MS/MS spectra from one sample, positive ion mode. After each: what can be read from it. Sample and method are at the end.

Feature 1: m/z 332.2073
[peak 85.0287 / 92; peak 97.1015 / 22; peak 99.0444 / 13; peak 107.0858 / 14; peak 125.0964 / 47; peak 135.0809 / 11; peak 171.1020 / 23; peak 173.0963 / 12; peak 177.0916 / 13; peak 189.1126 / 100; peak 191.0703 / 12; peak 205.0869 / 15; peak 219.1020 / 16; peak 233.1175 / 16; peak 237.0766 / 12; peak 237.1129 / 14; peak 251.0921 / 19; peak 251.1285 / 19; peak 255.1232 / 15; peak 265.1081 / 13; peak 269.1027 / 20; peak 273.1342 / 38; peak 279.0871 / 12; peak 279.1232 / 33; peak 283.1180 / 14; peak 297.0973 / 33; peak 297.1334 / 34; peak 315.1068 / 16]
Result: Low-mass fragments fit 171.1020 C9H15O3+, 125.0964 C8H13O+, 107.0858 C8H11+, 99.0444 C5H7O2+, 97.1015 C7H13+, 85.0287 C4H5O2+. No confident formula. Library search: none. Retention time: 4.3 min.

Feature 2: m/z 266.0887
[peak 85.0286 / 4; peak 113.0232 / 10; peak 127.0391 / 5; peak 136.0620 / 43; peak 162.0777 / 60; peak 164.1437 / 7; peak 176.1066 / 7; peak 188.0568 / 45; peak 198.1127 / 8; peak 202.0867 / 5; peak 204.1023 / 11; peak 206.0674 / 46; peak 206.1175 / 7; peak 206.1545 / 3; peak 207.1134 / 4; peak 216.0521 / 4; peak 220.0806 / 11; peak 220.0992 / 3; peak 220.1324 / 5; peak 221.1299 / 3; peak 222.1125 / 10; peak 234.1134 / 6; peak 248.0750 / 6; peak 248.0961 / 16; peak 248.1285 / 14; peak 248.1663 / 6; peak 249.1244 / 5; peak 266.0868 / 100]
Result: Low-mass fragments fit 162.0777 C7H8N5+, 136.0620 C5H6N5+, 127.0391 C6H7O3+, 113.0232 C5H5O3+, 85.0286 C4H5O2+. Commonly read as 136.0620 (protonated adenine), though other structures fit. No confident formula. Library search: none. Retention time: 2.2 min.

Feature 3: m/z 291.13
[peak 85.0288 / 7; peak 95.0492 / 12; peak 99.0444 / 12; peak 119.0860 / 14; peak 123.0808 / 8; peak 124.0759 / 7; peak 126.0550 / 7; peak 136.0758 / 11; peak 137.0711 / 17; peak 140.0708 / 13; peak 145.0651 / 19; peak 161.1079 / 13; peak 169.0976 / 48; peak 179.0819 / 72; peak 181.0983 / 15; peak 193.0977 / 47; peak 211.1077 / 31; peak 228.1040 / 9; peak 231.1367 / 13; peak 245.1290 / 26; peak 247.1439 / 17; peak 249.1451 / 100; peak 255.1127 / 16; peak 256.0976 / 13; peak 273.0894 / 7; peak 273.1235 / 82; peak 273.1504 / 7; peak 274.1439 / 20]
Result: Low-mass fragments fit 140.0708 C7H10NO2+, 137.0711 C7H9N2O+, 136.0758 C8H10NO+, 126.0550 C6H8NO2+, 124.0759 C7H10NO+, 123.0808 C8H11O+, 119.0860 C9H11+, 99.0444 C5H7O2+, 95.0492 C6H7O+, 85.0288 C4H5O2+. No confident formula. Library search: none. Retention time: 1.8 min.

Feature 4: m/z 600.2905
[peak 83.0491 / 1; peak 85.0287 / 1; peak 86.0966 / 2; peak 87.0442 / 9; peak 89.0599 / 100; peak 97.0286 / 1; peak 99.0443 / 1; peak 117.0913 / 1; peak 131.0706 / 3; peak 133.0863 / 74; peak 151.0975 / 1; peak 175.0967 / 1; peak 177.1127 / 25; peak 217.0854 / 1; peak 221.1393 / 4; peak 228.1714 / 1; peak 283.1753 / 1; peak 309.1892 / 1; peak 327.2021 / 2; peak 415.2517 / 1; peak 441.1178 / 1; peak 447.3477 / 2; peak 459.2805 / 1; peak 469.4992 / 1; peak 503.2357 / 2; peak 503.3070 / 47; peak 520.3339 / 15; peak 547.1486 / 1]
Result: Low-mass fragments fit 133.0863 C6H13O3+, 89.0599 C4H9O2+, 87.0442 C4H7O2+. Commonly read as 133.0863 (polyethylene glycol unit), 89.0599 (polyethylene glycol unit), though other structures fit. No confident formula. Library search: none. Retention time: 3.9 min.

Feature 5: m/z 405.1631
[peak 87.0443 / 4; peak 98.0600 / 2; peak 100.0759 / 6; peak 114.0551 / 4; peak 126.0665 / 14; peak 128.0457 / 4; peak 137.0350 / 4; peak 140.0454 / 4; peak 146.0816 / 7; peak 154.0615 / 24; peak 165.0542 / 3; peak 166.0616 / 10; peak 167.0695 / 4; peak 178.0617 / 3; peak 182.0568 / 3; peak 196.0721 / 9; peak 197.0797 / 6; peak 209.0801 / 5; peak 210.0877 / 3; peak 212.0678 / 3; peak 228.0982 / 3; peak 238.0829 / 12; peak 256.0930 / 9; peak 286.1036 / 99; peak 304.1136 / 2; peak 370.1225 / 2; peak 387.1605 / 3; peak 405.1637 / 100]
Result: Low-mass fragments fit 154.0615 C6H8N3O2+, 146.0816 C6H12NO3+, 126.0665 C5H8N3O+, 100.0759 C5H10NO+. No confident formula. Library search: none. Retention time: 3.0 min.

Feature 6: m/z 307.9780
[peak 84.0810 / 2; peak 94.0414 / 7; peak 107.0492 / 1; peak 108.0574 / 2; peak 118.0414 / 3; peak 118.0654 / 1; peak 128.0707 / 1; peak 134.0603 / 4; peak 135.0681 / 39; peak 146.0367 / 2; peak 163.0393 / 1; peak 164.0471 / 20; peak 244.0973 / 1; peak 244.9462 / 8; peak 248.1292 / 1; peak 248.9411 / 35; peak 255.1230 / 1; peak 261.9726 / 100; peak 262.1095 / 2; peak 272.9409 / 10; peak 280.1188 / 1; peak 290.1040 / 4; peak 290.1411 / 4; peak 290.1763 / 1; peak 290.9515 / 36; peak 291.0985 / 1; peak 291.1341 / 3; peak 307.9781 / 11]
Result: Likely metal adduct ion. Retention time: 2.5 min.

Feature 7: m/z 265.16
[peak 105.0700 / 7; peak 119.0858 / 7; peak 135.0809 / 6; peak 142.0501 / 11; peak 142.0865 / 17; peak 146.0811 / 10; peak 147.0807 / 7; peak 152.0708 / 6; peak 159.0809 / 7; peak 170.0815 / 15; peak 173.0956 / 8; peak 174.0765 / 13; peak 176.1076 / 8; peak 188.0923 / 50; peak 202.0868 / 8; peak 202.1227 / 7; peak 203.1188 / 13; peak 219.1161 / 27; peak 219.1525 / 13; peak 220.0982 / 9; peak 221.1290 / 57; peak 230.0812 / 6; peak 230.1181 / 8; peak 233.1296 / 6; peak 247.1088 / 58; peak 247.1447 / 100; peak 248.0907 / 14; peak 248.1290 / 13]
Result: Low-mass fragments fit 135.0809 C9H11O+, 119.0858 C9H11+, 105.0700 C8H9+. No confident formula. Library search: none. Retention time: 2.6 min.

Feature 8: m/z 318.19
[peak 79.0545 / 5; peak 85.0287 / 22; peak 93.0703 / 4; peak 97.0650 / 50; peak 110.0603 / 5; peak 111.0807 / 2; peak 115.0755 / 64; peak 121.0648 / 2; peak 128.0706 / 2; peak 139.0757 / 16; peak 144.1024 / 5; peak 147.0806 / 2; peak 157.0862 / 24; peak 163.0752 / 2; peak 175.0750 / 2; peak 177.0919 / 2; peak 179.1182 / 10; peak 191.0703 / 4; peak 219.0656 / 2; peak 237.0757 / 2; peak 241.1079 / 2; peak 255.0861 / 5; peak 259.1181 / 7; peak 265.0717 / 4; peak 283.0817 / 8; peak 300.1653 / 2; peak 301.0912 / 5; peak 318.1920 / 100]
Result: Low-mass fragments fit 157.0862 C8H13O3+, 144.1024 C7H14NO2+, 115.0755 C6H11O2+, 110.0603 C6H8NO+, 97.0650 C6H9O+, 93.0703 C7H9+, 85.0287 C4H5O2+, 79.0545 C6H7+. No confident formula. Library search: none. Retention time: 2.0 min.

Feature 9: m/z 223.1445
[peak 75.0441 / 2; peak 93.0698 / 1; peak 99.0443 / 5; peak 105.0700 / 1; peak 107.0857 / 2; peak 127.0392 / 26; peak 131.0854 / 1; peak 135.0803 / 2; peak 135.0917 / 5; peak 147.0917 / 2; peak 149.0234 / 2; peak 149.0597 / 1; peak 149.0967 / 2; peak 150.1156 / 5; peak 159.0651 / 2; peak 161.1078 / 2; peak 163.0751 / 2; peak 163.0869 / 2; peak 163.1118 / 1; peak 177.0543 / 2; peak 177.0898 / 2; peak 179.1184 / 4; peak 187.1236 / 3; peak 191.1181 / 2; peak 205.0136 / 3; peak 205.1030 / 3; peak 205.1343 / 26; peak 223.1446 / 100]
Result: Low-mass fragments fit 161.1078 C10H13N2+, 149.0967 C10H13O+, 147.0917 C9H11N2+, 135.0917 C8H11N2+, 131.0854 C10H11+, 107.0857 C8H11+, 105.0700 C8H9+, 99.0443 C5H7O2+, 93.0698 C7H9+, 75.0441 C3H7O2+. No confident formula. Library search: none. Retention time: 2.6 min.

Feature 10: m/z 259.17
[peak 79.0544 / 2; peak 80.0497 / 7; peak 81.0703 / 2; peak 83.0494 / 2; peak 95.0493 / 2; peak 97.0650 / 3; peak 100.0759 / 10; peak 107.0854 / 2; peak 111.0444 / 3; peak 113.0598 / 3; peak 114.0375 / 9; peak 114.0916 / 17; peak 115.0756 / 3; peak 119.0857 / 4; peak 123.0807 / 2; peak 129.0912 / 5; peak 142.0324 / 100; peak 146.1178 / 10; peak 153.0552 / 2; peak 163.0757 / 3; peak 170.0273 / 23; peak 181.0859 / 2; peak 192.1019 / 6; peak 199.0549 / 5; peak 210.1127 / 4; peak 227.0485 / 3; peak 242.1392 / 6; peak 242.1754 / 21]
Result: Low-mass fragments fit 80.0497 C5H6N+. No confident formula. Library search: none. Retention time: 3.5 min.

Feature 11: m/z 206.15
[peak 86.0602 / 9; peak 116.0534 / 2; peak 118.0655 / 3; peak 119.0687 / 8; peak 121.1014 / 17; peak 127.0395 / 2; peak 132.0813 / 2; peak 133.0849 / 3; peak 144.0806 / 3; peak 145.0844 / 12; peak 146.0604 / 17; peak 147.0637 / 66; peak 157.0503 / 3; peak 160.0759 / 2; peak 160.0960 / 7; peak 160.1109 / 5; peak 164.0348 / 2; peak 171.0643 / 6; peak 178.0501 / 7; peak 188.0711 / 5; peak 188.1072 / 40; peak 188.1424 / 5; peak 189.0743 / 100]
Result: Low-mass fragments fit 86.0602 C4H8NO+. No confident formula. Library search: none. Retention time: 2.6 min.

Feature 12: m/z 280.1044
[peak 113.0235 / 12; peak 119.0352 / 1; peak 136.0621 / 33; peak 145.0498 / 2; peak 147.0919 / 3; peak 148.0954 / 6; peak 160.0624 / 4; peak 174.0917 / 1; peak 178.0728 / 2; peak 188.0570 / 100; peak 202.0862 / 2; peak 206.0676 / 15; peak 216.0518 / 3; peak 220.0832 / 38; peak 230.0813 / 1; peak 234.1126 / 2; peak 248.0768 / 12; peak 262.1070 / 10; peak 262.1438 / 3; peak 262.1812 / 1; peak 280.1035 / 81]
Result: Low-mass fragments fit 136.0621 C5H6N5+, 113.0235 C5H5O3+. Commonly read as 136.0621 (protonated adenine), though other structures fit. No confident formula. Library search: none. Retention time: 3.2 min.

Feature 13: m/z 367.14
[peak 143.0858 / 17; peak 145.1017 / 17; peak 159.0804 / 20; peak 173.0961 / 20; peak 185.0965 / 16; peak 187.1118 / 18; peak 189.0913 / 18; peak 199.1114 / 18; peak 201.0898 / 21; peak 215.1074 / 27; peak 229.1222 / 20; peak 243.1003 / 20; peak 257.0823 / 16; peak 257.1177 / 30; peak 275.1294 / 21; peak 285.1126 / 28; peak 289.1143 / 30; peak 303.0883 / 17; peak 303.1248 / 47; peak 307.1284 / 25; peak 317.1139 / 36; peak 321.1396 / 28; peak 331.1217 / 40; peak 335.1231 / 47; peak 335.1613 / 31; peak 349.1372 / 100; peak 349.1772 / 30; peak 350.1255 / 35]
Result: Low-mass fragments fit 145.1017 C11H13+, 143.0858 C11H11+. No confident formula. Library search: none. Retention time: 3.6 min.

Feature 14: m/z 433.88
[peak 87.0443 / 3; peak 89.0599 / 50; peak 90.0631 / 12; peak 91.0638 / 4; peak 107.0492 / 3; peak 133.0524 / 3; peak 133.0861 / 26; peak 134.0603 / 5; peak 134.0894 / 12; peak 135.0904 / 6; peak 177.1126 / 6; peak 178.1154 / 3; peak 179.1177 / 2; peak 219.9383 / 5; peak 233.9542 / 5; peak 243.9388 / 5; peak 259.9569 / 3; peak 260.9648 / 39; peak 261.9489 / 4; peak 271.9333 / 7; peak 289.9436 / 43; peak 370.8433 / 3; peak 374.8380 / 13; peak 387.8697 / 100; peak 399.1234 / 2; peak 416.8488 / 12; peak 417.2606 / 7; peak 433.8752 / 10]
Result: Likely inorganic or metal-containing ion. Retention time: 3.8 min.

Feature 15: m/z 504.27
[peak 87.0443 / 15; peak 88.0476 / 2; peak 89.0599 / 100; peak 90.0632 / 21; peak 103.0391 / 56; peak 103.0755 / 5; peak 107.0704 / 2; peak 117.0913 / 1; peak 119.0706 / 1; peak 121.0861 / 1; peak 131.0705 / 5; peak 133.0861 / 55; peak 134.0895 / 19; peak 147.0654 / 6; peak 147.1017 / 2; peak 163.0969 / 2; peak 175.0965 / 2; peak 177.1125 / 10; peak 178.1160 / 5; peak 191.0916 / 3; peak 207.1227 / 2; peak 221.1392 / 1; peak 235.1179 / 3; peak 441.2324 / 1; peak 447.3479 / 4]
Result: Low-mass fragments fit 147.0654 C6H11O4+, 133.0861 C6H13O3+, 131.0705 C6H11O3+, 103.0755 C5H11O2+, 103.0391 C4H7O3+, 89.0599 C4H9O2+, 87.0443 C4H7O2+. Commonly read as 133.0861 (polyethylene glycol unit), 89.0599 (polyethylene glycol unit), though other structures fit. No confident formula. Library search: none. Retention time: 4.2 min.

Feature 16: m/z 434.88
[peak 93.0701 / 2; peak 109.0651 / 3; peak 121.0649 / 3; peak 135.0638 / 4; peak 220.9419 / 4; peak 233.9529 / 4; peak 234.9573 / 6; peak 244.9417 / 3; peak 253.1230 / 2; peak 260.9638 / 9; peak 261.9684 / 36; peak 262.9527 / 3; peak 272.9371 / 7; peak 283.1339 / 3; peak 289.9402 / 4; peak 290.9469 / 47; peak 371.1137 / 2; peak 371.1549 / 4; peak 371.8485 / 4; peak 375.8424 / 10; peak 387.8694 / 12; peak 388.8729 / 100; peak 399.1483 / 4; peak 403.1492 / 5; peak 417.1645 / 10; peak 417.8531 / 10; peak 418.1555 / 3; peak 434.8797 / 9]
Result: Likely inorganic or metal-containing ion. Retention time: 3.8 min.

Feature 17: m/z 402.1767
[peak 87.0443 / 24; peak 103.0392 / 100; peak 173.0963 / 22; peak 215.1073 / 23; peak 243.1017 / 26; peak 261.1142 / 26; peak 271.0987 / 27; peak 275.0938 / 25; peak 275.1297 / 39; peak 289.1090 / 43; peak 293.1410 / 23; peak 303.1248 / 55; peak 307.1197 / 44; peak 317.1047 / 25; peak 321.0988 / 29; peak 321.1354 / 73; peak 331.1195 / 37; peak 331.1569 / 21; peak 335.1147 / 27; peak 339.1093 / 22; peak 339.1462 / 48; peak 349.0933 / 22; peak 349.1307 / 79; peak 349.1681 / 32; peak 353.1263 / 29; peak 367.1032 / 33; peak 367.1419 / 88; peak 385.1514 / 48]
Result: Low-mass fragments fit 103.0392 C4H7O3+, 87.0443 C4H7O2+. No confident formula. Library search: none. Retention time: 4.4 min.

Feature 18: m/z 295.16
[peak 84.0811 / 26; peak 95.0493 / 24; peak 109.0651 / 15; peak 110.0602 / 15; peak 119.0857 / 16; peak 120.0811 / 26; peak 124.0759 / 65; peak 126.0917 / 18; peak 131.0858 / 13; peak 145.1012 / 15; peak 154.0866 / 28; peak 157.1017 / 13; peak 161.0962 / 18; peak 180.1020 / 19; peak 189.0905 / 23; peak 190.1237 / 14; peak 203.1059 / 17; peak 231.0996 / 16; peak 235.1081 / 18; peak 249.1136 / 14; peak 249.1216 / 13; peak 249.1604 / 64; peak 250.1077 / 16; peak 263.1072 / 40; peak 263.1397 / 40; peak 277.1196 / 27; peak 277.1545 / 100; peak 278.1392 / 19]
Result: Low-mass fragments fit 126.0917 C7H12NO+, 124.0759 C7H10NO+, 120.0811 C8H10N+, 110.0602 C6H8NO+, 95.0493 C6H7O+, 84.0811 C5H10N+. Commonly read as 120.0811 (phenylalanine immonium), 84.0811 (lysine or pipecolate immonium), though other structures fit. No confident formula. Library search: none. Retention time: 3.9 min.

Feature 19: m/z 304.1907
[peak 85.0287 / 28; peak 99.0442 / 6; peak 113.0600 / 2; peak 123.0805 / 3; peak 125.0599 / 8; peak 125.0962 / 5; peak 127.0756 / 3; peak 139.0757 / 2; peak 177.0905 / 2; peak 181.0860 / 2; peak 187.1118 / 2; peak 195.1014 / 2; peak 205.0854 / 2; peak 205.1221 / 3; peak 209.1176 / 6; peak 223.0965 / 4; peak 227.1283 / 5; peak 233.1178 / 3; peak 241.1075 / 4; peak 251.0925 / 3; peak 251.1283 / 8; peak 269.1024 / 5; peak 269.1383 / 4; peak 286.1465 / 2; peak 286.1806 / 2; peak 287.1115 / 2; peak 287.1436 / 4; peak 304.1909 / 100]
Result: Low-mass fragments fit 127.0756 C7H11O2+, 125.0962 C8H13O+, 125.0599 C7H9O2+, 123.0805 C8H11O+, 113.0600 C6H9O2+, 99.0442 C5H7O2+, 85.0287 C4H5O2+. No confident formula. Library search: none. Retention time: 3.5 min.

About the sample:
Source given for the study: environmental samples
Acquired on: Q Exactive
Study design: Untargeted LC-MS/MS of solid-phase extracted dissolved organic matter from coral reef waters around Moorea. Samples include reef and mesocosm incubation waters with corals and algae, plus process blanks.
Setting: coral reef, Moorea
Material: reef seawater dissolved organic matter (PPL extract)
Extract: solid-phase extraction (PPL)
Dataset: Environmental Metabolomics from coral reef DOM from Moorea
